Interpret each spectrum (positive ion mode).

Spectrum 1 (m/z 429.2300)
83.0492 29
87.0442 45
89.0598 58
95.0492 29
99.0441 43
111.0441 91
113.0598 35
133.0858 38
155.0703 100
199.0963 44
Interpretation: By mass alone: 155.0703 C8H11O3+, 133.0858 C6H13O3+, 113.0598 C6H9O2+, 111.0441 C6H7O2+, 99.0441 C5H7O2+, 95.0492 C6H7O+, 89.0598 C4H9O2+, 87.0442 C4H7O2+, 83.0492 C5H7O+. Candidate ion formulas, none certain: C22H37O6S+ (81% of fragment height). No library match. Elutes at 2.8 min.

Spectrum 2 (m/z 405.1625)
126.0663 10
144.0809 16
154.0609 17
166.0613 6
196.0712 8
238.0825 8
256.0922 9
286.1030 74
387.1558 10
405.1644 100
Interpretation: By mass alone: 154.0609 C6H8N3O2+, 144.0809 C10H10N+, 126.0663 C5H8N3O+. Candidate ion formulas, none certain: C15H25N4O9+ (77% of fragment height). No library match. Elutes at 3.0 min.

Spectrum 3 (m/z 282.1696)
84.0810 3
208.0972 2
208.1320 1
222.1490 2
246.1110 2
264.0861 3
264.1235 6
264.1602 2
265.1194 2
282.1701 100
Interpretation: Ion C15H24NO4+, likely [M+H]+ of C15H23NO4; structure open. Elutes at 2.7 min.

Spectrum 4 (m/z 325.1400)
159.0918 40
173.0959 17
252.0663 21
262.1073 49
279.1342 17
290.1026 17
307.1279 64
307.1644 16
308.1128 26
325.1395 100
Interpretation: The ion is C15H21N2O6+. Confidence 0.97. Elutes at 3.1 min.
Assigned peaks: 325.1395 C15H21N2O6+ (precursor); 308.1128 C15H18NO6+ (NH3 lost); 290.1026 C15H16NO5+ (H2O + NH3 lost); 279.1342 C14H19N2O4+ (CH2O2 lost); 262.1073 C14H16NO4+ (CH5NO2 lost); 173.0959 C12H13O+; 159.0918 C10H11N2+

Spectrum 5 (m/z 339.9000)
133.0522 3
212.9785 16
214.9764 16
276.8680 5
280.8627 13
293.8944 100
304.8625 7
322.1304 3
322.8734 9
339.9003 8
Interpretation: Reads as inorganic or metal-containing ion. Confidence 0.80. Elutes at 3.0 min.

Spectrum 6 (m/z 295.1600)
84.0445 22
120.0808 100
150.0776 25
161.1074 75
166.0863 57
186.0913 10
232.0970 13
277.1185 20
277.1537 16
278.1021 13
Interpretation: By mass alone: 161.1074 C10H13N2+, 120.0808 C8H10N+, 84.0445 C4H6NO+. Formula: undetermined. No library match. Elutes at 3.1 min.

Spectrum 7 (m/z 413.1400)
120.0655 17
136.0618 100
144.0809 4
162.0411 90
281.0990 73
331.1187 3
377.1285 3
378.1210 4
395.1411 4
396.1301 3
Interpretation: Likely N6-Threonylcarbamoyladenosine, CC(O)C(NC(=O)Nc1ncnc2c1ncn2C1OC(CO)C(O)C1O)C(=O)O (C15H20N6O8, [M+H]+). Likely class: Purine nucleosides. Confidence 0.74. Elutes at 3.0 min.
Structure candidates for C15H20N6O8 [M+H]+, most likely first: N6-Threonylcarbamoyladenosine, CC(O)C(NC(=O)Nc1ncnc2c1ncn2C1OC(CO)C(O)C1O)C(=O)O: 74%; none of these: 26%
Assigned peaks: 281.0990 C10H13N6O4+ (piece *n1cnc2c(NC(=O)NC(C(=O)O)C(C)O)ncnc21); 162.0411 C6H4N5O+; 144.0809 C10H10N+; 136.0618 C5H6N5+ protonated adenine; 120.0655 C4H10NO3+ (piece *NC(C(=O)O)C(C)O)

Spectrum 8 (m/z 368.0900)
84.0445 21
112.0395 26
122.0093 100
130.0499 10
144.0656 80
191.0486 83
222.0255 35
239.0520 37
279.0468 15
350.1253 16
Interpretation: By mass alone: 144.0656 C6H10NO3+, 130.0499 C5H8NO3+, 112.0395 C5H6NO2+, 84.0445 C4H6NO+. Formula: undetermined. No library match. Elutes at 2.9 min.

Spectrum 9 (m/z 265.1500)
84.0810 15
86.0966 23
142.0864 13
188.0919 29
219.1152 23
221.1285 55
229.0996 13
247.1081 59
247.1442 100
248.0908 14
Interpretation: By mass alone: 86.0966 C5H12N+, 84.0810 C5H10N+. Formula: undetermined. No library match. Elutes at 2.6 min.

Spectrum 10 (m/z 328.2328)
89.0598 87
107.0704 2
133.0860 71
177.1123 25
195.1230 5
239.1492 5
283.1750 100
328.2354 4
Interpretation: Tentatively CCOCCOCCOCCOCCOCCOCCO (C14H30O7, [M+NH4]+). Likely class: Organooxygen compounds. Confidence 0.63. Elutes at 2.9 min.
Structure candidates for C14H30O7 [M+NH4]+, most likely first: CCOCCOCCOCCOCCOCCOCCO: 63%; none of these: 37%
Assigned peaks: 328.2354 C14H34NO7+ (precursor); 283.1750 C12H27O7+ (C2H7N lost); 239.1492 C10H23O6+ (C4H11NO lost); 195.1230 C8H19O5+; 177.1123 C8H17O4+; 133.0860 C6H13O3+; 89.0598 C4H9O2+

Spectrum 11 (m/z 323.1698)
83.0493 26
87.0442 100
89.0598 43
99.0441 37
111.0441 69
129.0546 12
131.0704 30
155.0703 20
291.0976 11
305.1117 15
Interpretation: By mass alone: 131.0704 C6H11O3+, 129.0546 C6H9O3+, 111.0441 C6H7O2+, 99.0441 C5H7O2+, 89.0598 C4H9O2+, 87.0442 C4H7O2+, 83.0493 C5H7O+. Candidate ion formulas, none certain: C14H27O8+ (81% of fragment height). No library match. Elutes at 2.8 min.

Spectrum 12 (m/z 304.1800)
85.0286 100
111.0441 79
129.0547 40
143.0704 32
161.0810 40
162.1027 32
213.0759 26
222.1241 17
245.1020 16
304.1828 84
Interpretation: By mass alone: 162.1027 C9H12N3+, 111.0441 C6H7O2+, 85.0286 C4H5O2+. Formula: undetermined. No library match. Elutes at 3.0 min.

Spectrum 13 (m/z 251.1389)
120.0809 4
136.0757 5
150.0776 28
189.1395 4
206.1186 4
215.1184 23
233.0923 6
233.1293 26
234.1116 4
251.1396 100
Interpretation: The ion is C13H19N2O3+. Confidence 0.99. Elutes at 3.0 min.
Assigned peaks: 251.1396 C13H19N2O3+ (precursor); 233.1293 C13H17N2O2+ (H2O lost); 215.1184 C13H15N2O+ (2 H2O lost); 206.1186 C12H16NO2+ (CH3NO lost); 189.1395 C12H17N2+ (CH2O3 lost); 136.0757 C8H10NO+; 120.0809 C8H10N+

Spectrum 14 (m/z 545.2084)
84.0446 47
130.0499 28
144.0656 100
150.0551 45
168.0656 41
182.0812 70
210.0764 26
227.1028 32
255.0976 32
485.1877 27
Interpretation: Ion formula probably C22H33N4O12+. Confidence 0.89. Elutes at 2.8 min.
Assigned peaks: 485.1877 C20H29N4O10+ (C2H4O2 lost); 255.0976 C11H15N2O5+; 227.1028 C10H15N2O4+; 210.0764 C10H12NO4+; 182.0812 C9H12NO3+; 168.0656 C8H10NO3+; 150.0551 C8H8NO2+; 144.0656 C6H10NO3+; 130.0499 C5H8NO3+; 84.0446 C4H6NO+

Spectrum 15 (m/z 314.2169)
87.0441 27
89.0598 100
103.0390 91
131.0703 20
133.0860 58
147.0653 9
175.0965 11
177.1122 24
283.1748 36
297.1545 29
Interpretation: Ion formula probably C13H32NO7+. Confidence 0.59. Elutes at 2.9 min.
Assigned peaks: 283.1748 C12H27O7+ (CH5N lost); 147.0653 C6H11O4+; 133.0860 C6H13O3+; 131.0703 C6H11O3+; 103.0390 C4H7O3+; 89.0598 C4H9O2+; 87.0441 C4H7O2+

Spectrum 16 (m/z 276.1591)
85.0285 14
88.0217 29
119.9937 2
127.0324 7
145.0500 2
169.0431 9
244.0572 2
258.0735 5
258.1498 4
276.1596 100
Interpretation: The ion is C16H22NO3+. Elutes at 2.7 min.

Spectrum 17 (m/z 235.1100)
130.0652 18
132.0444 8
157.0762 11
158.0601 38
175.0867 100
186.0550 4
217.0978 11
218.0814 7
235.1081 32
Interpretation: Ion C12H15N2O3+, likely [M+H]+ of C12H14N2O3; structure open. Confidence 0.87. Elutes at 2.8 min.
Assigned peaks: 235.1081 C12H15N2O3+ (precursor); 218.0814 C12H12NO3+ (NH3 lost); 217.0978 C12H13N2O2+ (H2O lost); 175.0867 C10H11N2O+ (C2H4O2 lost); 158.0601 C10H8NO+ (C2H7NO2 lost); 157.0762 C10H9N2+ (C2H6O3 lost); 132.0444 C8H6NO+; 130.0652 C9H8N+

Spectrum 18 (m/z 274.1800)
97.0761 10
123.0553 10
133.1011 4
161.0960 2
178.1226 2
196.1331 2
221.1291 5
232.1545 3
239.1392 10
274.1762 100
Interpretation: Neutral losses: C6H6 to 196.1331. By mass alone: 133.1011 C10H13+, 97.0761 C5H9N2+. Formula: undetermined. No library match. Elutes at 2.9 min.

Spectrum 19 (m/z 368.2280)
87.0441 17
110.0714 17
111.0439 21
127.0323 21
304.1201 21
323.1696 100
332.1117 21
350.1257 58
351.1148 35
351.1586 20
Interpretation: Neutral losses: C2H7N to 323.1696. By mass alone: 111.0439 C6H7O2+, 110.0714 C5H8N3+, 87.0441 C4H7O2+. Formula: undetermined. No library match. Elutes at 2.7 min.

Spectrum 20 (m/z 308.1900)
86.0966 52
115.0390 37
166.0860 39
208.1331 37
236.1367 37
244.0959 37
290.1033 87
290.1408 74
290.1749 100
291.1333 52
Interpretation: By mass alone: 86.0966 C5H12N+. Formula: undetermined. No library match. Elutes at 3.1 min.

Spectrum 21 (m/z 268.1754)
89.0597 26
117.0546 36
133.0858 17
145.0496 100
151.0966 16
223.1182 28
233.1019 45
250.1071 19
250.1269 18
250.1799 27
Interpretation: Ion C11H26NO6+, likely [M+NH4]+ of C11H22O6; structure open. Confidence 0.88. Elutes at 2.8 min.
Assigned peaks: 223.1182 C9H19O6+ (C2H7N lost); 151.0966 C6H15O4+; 145.0496 C6H9O4+; 133.0858 C6H13O3+; 117.0546 C5H9O3+; 89.0597 C4H9O2+

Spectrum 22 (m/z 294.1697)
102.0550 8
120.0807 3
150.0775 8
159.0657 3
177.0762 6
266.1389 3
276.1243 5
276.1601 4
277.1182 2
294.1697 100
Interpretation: The ion is C16H24NO4+. This scan alone may not settle the call. Confidence 0.97. Elutes at 2.6 min.
Assigned peaks: 294.1697 C16H24NO4+ (precursor); 276.1601 C16H22NO3+ (H2O lost); 266.1389 C14H20NO4+ (C2H4 lost); 159.0657 C7H11O4+; 120.0807 C8H10N+; 102.0550 C4H8NO2+

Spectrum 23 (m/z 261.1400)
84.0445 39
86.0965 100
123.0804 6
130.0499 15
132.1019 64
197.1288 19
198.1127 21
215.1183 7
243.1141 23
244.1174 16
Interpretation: By mass alone: 86.0965 C5H12N+, 84.0445 C4H6NO+. Formula: undetermined. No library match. Elutes at 2.7 min.

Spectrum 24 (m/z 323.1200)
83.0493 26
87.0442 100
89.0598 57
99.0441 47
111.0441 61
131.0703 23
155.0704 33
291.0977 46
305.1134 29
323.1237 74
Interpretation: By mass alone: 155.0704 C8H11O3+, 131.0703 C6H11O3+, 111.0441 C6H7O2+, 99.0441 C5H7O2+, 89.0598 C4H9O2+, 87.0442 C4H7O2+, 83.0493 C5H7O+. Formula: undetermined. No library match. Elutes at 2.8 min.

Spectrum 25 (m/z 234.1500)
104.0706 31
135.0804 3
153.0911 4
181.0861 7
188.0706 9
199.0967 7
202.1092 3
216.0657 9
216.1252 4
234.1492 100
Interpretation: Ion formula probably C14H20NO2+. Elutes at 3.1 min.

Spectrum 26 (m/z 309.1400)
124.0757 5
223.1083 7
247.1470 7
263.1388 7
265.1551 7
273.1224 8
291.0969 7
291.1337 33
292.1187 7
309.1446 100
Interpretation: Reads as metal adduct ion. Confidence 0.69. Elutes at 2.7 min.

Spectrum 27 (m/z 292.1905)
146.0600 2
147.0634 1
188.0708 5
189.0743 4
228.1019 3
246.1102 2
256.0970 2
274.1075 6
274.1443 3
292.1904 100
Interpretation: Ion formula probably C17H26NO3+. Elutes at 3.1 min.

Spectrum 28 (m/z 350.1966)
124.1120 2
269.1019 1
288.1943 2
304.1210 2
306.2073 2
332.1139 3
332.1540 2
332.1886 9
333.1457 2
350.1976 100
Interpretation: Ion formula probably C19H28NO5+. Elutes at 3.1 min.

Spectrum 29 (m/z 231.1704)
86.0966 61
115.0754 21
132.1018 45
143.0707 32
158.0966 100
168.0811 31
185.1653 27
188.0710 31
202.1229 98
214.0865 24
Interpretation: Ion C11H23N2O3+, likely [M+H]+ of C11H22N2O3; structure open. Likely class: Carboxylic acids and derivatives. This scan alone may not settle the call. Confidence 0.92. Elutes at 2.8 min.
Assigned peaks: 185.1653 C10H21N2O+ (CH2O2 lost); 143.0707 C7H11O3+ (C4H12N2 lost); 132.1018 C6H14NO2+ (C5H9NO lost); 115.0754 C6H11O2+; 86.0966 C5H12N+

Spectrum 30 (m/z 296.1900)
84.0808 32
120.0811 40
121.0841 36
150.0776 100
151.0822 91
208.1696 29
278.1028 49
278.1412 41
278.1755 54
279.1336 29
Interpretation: Likely calcium adduct ion: CaC15H30NO2+. Confidence 0.54. Elutes at 3.0 min.

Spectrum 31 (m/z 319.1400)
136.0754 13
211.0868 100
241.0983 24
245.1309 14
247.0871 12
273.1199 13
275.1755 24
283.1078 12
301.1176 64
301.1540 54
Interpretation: Ion formula probably C15H19N4O4+. This spectrum alone may not be enough to confirm it. Elutes at 3.0 min.

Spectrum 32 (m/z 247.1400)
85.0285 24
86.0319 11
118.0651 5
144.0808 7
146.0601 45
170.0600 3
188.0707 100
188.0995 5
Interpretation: By mass alone: 85.0285 C4H5O2+. Formula: undetermined. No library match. Elutes at 3.1 min.

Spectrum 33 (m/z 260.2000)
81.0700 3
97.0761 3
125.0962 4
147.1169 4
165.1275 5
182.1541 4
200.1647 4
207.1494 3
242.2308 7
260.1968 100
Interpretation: Neutral losses: C6H6 to 182.1541. By mass alone: 165.1275 C11H17O+, 147.1169 C11H15+, 125.0962 C8H13O+, 81.0700 C6H9+. Formula: undetermined. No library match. Elutes at 2.9 min.

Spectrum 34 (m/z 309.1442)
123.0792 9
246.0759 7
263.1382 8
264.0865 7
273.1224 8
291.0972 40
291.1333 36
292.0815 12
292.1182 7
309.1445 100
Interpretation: The ion is C15H21N2O5+. Confidence 0.99. Elutes at 3.0 min.
Assigned peaks: 309.1445 C15H21N2O5+ (precursor); 292.1182 C15H18NO5+ (NH3 lost); 291.1333 C15H19N2O4+ (H2O lost); 264.0865 C13H14NO5+ (C2H7N lost); 246.0759 C13H12NO4+ (C2H9NO lost)

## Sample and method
Source given for the study: environmental samples
Mass spectrometer: Q Exactive
Preparation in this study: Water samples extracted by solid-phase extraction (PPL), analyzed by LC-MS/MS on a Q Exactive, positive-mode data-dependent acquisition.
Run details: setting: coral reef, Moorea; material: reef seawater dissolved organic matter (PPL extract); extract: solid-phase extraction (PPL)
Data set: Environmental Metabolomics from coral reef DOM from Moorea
